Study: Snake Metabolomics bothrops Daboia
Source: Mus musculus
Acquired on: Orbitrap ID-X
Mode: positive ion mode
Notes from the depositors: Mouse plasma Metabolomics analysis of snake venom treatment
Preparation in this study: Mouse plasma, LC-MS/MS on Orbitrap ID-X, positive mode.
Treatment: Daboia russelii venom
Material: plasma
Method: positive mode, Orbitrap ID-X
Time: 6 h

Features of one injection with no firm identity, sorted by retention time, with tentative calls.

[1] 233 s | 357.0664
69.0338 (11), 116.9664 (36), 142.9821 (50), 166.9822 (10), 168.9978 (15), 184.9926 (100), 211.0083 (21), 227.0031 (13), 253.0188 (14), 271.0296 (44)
Precursor loses C6H10O4 to 211.0083. Candidate ion formulas, none certain: C11H17O13+ (score 0.85, explains 85%).

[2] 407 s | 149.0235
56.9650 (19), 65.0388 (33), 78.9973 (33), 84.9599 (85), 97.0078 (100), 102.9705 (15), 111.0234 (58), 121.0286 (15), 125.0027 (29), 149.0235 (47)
Precursor loses CO to 121.0286. Best ion formula, uncertain: C8H5O3+. Much of the strong signal is not assigned to this ion.

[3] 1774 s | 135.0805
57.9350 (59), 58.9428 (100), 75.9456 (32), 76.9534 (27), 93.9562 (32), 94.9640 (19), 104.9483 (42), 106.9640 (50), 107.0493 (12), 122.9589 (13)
Precursor loses C2H4 to 107.0493. Best ion formula, uncertain: C9H11O+. Much of the strong signal is not assigned to this ion.

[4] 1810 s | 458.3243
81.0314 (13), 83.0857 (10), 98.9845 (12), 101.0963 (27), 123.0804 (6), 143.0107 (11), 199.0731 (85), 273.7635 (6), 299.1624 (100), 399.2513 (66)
Precursor loses C3H9N to 399.2513. Candidate ion formulas, none certain: C26H45NNaO4+ (score 0.09, explains 92%).

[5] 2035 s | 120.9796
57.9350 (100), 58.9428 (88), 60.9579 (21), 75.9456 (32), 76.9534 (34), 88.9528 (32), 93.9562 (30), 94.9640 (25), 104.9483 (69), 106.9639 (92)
Likely inorganic or metal-containing ion.

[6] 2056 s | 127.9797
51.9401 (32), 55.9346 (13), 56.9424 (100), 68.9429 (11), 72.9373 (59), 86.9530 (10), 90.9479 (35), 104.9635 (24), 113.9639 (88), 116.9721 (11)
Likely inorganic or metal-containing ion.
